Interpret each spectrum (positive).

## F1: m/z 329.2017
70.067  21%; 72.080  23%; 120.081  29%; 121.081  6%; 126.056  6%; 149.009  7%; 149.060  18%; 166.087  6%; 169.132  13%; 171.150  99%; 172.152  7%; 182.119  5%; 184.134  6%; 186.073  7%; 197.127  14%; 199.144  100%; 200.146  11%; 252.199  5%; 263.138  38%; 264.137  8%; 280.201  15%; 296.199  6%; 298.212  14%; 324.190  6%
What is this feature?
Low-mass fragments fit 171.150 C9H19N2O+, 126.056 C6H8NO2+, 120.081 C8H10N+, 72.080 C4H10N+. No formula scored well. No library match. Retention time: 257 s.

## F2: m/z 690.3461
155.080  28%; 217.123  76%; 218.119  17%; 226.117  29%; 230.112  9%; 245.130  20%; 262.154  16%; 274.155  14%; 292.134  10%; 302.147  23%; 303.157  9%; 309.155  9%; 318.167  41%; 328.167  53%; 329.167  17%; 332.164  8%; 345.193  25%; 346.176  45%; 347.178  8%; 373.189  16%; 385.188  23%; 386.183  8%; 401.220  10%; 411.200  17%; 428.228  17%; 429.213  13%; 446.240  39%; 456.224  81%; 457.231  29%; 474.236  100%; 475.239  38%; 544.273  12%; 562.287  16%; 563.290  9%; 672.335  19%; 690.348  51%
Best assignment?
Neutral losses: H2O to 672.335. No formula scored well. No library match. Retention time: 207 s.

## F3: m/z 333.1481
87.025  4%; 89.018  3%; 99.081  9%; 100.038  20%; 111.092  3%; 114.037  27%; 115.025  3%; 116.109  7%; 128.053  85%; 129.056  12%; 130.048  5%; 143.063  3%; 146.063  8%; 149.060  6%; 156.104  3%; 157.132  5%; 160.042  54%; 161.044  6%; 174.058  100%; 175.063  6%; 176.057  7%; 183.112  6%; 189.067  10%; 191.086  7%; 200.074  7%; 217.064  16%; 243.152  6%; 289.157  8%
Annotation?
Ion C14H25N2O5S+, likely [M+H]+ of C14H24N2O5S; structure open. Retention time: 246 s.
Structure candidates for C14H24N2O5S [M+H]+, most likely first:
CC1(C)SC2C(NC(O)CCCCCO)C(=O)N2C1C(=O)O: 0.19
other: 0.81
Assigned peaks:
289.157 C13H25N2O3S+ (CO2 lost)
243.152 C12H23N2OS+ (C2H2O4 lost)
217.064 C8H13N2O3S+ (C6H12O2 lost)
200.074 C9H14NO2S+ (C5H11NO3 lost)
191.086 C7H15N2O2S+ (C7H10O3 lost)
183.112 C9H15N2O2+ (C5H10O3S lost)
174.058 C7H12NO2S+ (C7H13NO3 lost)
160.042 C6H10NO2S+ (C8H15NO3 lost)
149.060 C9H9O2+ (C5H16N2O3S lost)
146.063 C6H12NOS+ (C8H13NO4 lost)
128.053 C6H10NS+
114.037 C5H8NS+
100.038 C4H6NO2+
99.081 C6H11O+

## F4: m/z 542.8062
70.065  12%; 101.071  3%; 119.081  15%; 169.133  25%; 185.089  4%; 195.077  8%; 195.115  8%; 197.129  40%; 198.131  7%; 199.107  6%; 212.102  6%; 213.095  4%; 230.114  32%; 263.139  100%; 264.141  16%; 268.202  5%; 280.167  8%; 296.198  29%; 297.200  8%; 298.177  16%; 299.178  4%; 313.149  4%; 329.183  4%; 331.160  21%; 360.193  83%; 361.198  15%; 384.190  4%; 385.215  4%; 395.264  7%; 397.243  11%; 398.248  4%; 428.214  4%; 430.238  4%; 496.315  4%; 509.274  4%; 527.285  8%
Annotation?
Low-mass fragments fit 119.081 C4H11N2O2+, 70.065 C4H8N+. No formula scored well. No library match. Retention time: 265 s.

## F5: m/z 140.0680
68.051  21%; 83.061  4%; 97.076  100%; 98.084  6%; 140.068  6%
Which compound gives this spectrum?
Composition C5H11NNaO2+; not identified further. This ion alone may not settle the call. Some main peaks are unassigned, so the spectrum may be mixed. Retention time: 14 s.

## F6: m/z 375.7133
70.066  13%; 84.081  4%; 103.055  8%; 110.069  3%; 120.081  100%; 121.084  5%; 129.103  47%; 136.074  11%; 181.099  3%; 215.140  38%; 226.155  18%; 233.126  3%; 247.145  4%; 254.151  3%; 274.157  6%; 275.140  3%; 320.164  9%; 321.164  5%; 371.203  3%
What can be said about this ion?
Low-mass fragments fit 129.103 C6H13N2O+, 120.081 C8H10N+, 103.055 C8H7+, 70.066 C4H8N+. No formula scored well. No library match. Retention time: 220 s.

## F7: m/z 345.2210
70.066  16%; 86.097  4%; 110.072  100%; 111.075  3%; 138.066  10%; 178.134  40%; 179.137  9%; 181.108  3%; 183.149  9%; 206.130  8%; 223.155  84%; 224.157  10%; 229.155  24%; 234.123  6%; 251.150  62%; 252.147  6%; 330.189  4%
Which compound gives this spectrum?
Reads as magnesium adduct ion (MgC13H34N2O5Na+). Retention time: 252 s.

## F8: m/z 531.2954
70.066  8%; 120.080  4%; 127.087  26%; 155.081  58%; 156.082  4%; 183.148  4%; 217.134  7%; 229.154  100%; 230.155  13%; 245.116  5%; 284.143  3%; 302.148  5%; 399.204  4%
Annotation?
Low-mass fragments fit 127.087 C6H11N2O+, 70.066 C4H8N+. No formula scored well. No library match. Retention time: 251 s.

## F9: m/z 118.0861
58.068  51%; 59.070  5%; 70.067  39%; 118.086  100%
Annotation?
Composition C5H12NO2+; not identified further. Retention time: 16 s.

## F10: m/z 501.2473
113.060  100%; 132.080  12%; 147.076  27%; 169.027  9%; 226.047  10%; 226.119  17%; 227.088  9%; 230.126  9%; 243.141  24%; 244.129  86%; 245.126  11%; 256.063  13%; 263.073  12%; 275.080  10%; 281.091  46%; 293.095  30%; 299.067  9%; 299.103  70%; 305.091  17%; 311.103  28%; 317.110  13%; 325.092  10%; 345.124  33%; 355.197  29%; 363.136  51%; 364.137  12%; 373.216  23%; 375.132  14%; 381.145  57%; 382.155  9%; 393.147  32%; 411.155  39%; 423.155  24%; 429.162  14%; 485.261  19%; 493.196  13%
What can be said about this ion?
Ion C24H33N6O6+, likely [M+H]+ of C24H32N6O6; structure open. This scan alone may not settle the call. Retention time: 187 s.
Structure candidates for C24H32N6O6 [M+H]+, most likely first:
CC(N)C(=O)NC(Cc1c[nH]c2ccccc12)C(=O)N1CCCC1C(=O)NC(CCC(N)=O)C(=O)O (in silico): 0.18
other: 0.82
Assigned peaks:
429.162 C20H23N5O6+•
423.155 C21H21N5O5+•
411.155 C22H23N2O6+ (C2H10N4 lost)
393.147 C22H21N2O5+ (C2H12N4O lost)
381.145 C21H21N2O5+ (C3H12N4O lost)
373.216 C22H25N6+ (C2H8O6 lost)
364.137 C16H20N4O6+•
355.197 C16H27N4O5+ (C8H6N2O lost)
345.124 C21H17N2O3+ (C3H16N4O3 lost)
325.092 C16H13N4O4+ (C8H20N2O2 lost)
311.103 C17H15N2O4+ (C7H18N4O2 lost)
305.091 C15H15NO6+•
299.103 C16H15N2O4+
299.067 C15H11N2O5+
281.091 C16H13N2O3+
263.073 C6H11N6O6+
244.129 C10H18N3O4+
227.088 C7H11N6O3+
226.119 C10H16N3O3+
147.076 C5H11N2O3+
132.080 C9H10N+
113.060 C6H9O2+

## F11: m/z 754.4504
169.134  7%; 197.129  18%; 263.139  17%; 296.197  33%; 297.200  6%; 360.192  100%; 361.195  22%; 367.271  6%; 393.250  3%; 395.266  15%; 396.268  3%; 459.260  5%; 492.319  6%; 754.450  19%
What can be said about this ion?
Ion formula probably C39H60N7O8+. Retention time: 265 s.
Structure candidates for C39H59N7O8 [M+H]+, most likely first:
CC(C)C(NC(=O)C1CCCN1)C(=O)NC(C(=O)NC(C(=O)N1CCCC1C(=O)N1CCCC1C(=O)NC(Cc1ccccc1)C(=O)O)C(C)C)C(C)C (in silico): 0.07
CC(C)C(N)C(=O)N1CCCC1C(=O)NC(C(=O)NC(C(=O)N1CCCC1C(=O)N1CCCC1C(=O)NC(Cc1ccccc1)C(=O)O)C(C)C)C(C)C (in silico): 0.03
other: 0.90
Assigned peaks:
754.450 C39H60N7O8+ precursor
492.319 C25H42N5O5+
459.260 C24H35N4O5+
296.197 C15H26N3O3+
263.139 C14H19N2O3+
197.129 C10H17N2O2+
169.134 C9H17N2O+

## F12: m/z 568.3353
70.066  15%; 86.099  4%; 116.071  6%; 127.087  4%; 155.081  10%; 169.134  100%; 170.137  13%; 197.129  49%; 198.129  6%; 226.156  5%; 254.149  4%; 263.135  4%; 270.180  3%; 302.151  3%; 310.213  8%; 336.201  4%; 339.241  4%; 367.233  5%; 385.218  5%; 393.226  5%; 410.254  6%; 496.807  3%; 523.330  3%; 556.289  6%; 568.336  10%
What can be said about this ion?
Low-mass fragments fit 116.071 C5H10NO2+, 70.066 C4H8N+. No formula scored well. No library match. Retention time: 252 s.

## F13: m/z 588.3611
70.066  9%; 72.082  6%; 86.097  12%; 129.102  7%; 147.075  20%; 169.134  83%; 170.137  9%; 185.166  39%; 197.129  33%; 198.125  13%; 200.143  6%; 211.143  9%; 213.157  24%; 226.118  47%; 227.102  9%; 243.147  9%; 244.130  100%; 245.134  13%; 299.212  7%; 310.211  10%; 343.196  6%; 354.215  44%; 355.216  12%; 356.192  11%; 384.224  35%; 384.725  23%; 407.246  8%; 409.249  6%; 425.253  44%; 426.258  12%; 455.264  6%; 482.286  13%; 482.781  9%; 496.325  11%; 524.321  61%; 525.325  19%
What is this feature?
Low-mass fragments fit 86.097 C5H12N+, 70.066 C4H8N+. No formula scored well. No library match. Retention time: 214 s.

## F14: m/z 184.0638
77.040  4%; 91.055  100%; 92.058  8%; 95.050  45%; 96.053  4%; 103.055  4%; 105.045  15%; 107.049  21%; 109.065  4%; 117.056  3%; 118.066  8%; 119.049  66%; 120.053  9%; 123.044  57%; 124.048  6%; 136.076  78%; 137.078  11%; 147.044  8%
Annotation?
Ion formula probably C5H14NO4S+. This scan alone may not settle the call. Some main peaks are unassigned, so the spectrum may be mixed. Retention time: 20 s.

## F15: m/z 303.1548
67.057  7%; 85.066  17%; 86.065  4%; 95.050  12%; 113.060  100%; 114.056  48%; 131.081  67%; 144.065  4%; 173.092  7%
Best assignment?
[M+H]+ of C13H22N2O6, probably CC(=O)NC(CCCN(O)C(=O)C=C(C)CCO)C(=O)O. Retention time: 58 s.
Structure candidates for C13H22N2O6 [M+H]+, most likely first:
CC(=O)NC(CCCN(O)C(=O)C=C(C)CCO)C(=O)O: 0.75
other: 0.25
Assigned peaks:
173.092 C7H13N2O3+ (C6H10O3 lost)
131.081 C5H11N2O2+ (C8H12O4 lost)
113.060 C6H9O2+ (piece *C(=O)C=C(C)CCO)
95.050 C6H7O+

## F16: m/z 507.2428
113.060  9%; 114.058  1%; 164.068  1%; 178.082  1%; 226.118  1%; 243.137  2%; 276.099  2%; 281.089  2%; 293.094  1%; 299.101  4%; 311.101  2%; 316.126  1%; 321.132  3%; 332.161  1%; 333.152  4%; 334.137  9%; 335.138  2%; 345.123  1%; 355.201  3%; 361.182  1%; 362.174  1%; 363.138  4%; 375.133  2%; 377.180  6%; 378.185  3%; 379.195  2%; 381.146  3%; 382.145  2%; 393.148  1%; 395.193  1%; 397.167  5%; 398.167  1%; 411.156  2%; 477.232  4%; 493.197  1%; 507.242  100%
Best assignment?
Ion formula probably C22H36N4NaO8+. This scan alone may not settle the call. Retention time: 186 s.
Assigned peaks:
507.242 C22H36N4NaO8+ precursor
477.232 C21H34N4NaO7+ (CH2O lost)
361.182 C15H30NaO8+ (C7H6N4 lost)
334.137 C14H21N3NaO5+ (C8H15NO3 lost)
316.126 C14H19N3NaO4+ (C8H17NO4 lost)
311.101 C14H17NO7+•
299.101 C14H16N2NaO4+
293.094 C8H18N2NaO8+
243.137 C16H19O2+
178.082 C5H12N3O4+
164.068 C7H11NNaO2+
113.060 C6H9O2+

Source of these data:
Source given for the study: food metagenome
Acquired on: maXis
This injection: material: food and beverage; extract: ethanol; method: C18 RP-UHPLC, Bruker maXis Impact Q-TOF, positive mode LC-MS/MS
Data set: Global Foodomics dataset 3500
MassIVE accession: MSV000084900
